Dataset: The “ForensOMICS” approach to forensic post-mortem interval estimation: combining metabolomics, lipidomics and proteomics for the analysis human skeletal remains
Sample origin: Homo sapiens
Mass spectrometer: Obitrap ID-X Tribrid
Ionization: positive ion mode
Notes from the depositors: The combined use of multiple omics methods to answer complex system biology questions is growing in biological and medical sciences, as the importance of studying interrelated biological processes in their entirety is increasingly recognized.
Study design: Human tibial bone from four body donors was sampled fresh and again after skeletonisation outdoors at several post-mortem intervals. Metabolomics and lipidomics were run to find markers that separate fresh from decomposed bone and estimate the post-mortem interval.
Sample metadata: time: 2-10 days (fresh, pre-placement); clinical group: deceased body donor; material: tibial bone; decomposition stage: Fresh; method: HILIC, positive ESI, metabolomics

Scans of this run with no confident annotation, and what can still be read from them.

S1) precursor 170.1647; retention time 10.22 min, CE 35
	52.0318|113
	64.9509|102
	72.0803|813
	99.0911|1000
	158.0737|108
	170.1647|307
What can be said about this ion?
Likely formula C9H19N3 ([M+H]+, ion C9H20N3+).
Peaks:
170.1647 = precursor
99.0911 = C5H11N2+ (loss of C4H9N)
72.0803 = C4H10N+ (loss of C5H10N2)

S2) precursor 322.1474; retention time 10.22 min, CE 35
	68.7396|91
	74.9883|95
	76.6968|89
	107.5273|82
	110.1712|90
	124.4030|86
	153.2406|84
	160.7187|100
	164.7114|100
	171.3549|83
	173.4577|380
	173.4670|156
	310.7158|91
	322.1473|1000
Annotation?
Ion formula probably C12H21N5NaO4+. This scan alone may not settle the call.

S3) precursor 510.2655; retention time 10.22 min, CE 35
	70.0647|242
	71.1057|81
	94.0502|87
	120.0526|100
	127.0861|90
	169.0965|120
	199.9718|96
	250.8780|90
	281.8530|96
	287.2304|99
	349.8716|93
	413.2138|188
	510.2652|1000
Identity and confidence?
Likely formula C22H35N7O7 ([M+H]+, ion C22H36N7O7+). Class: Polypeptides. This scan alone may not settle the call.
Peaks:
510.2652 = precursor
169.0965 = C8H13N2O2+
127.0861 = C6H11N2O+
94.0502 = C2H8NO3+
70.0647 = C4H8N+

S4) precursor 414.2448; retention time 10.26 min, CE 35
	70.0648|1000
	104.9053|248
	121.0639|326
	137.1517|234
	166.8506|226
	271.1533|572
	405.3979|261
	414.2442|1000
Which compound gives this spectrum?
Formula: undetermined. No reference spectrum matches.

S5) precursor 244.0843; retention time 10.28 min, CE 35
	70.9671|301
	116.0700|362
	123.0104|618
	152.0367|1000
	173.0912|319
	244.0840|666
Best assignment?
[M+H]+ of C7H17NO6S, probably N-[tris(hydroxymethyl)methyl]-3-aminopropanesulfonic acid, O=S(=O)(O)CCCNC(CO)(CO)CO.
Peaks:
244.0840 = precursor
152.0367 = C4H10NO3S+ (loss of C3H8O3)
123.0104 = C3H7O3S+
116.0700 = C5H10NO2+
Ranked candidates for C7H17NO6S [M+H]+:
N-[tris(hydroxymethyl)methyl]-3-aminopropanesulfonic acid, O=S(=O)(O)CCCNC(CO)(CO)CO, p=70%
not listed, p=30%

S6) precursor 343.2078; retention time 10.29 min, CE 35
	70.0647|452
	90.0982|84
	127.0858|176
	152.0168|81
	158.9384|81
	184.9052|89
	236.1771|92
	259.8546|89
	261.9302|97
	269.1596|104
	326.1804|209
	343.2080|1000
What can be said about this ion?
Precursor loses NH3 to 326.1804. Formula: undetermined. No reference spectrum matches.

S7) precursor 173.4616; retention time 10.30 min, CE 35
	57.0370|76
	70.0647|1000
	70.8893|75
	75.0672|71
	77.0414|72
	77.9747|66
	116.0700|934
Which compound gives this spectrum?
Formula: undetermined. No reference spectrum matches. The spectrum may be mixed.

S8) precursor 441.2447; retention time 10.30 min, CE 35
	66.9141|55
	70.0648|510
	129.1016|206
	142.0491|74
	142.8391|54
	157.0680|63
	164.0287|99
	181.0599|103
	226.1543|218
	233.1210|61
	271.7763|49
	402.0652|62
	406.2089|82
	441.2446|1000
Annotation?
Formula: undetermined. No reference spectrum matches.

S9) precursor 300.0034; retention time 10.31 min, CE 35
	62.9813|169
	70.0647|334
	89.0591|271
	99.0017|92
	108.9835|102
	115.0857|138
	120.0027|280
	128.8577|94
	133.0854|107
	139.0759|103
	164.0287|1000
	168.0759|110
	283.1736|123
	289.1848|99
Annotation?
Formula: undetermined. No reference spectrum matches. The spectrum may be mixed.

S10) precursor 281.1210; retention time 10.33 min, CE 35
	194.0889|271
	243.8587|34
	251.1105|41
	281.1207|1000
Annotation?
Ion formula probably C10H18N4NaO4+.
Peaks:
281.1207 = precursor
251.1105 = C9H16N4NaO3+ (loss of CH2O)
194.0889 = C7H13N3NaO2+ (loss of C3H5NO2)
Ranked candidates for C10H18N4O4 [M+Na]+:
COCN1C(=O)N(C)C2C1N(C)C(=O)N2CCO, p=12%
not listed, p=88%

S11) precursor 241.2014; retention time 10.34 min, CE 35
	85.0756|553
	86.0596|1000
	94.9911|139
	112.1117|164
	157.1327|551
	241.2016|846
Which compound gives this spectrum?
Ion formula probably C12H25N4O+.
Peaks:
241.2016 = precursor
157.1327 = C8H17N2O+ (loss of C4H8N2)
112.1117 = C7H14N+
86.0596 = C4H8NO+
85.0756 = C4H9N2+

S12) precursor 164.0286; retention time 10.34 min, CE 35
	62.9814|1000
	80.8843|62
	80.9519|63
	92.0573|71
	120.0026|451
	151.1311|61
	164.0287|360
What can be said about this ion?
Likely inorganic or metal-containing ion. This scan alone may not settle the call.

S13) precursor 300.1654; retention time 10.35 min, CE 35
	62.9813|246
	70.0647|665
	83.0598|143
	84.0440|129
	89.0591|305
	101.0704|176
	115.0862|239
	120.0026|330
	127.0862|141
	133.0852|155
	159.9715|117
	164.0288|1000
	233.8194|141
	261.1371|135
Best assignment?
Likely formula C12H21N5O4 ([M+H]+, ion C12H22N5O4+). This scan alone may not settle the call. The spectrum may be mixed.
Peaks:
133.0852 = C6H13O3+
127.0862 = C6H11N2O+
115.0862 = C5H11N2O+
101.0704 = C4H9N2O+
89.0591 = C4H9O2+
84.0440 = C4H6NO+
83.0598 = C4H7N2+
70.0647 = C4H8N+
Ranked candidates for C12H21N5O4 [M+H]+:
NC(=O)CCC(N)C(=O)NCC(=O)N1CCCC1C(N)=O (in silico), p=13%
not listed, p=87%

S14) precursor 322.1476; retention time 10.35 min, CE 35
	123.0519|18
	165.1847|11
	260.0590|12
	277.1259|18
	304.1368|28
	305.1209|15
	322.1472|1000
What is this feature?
Ion formula probably C12H21N5NaO4+.
Peaks:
322.1472 = precursor
305.1209 = C12H18N4NaO4+ (loss of NH3)
304.1368 = C12H19N5NaO3+ (loss of H2O)
277.1259 = C11H18N4NaO3+ (loss of CH3NO)
123.0519 = C4H8N2NaO+

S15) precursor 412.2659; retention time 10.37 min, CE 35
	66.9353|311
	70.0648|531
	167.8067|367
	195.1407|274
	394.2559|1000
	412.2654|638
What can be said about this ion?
Ion formula probably C20H39NNaO6+.
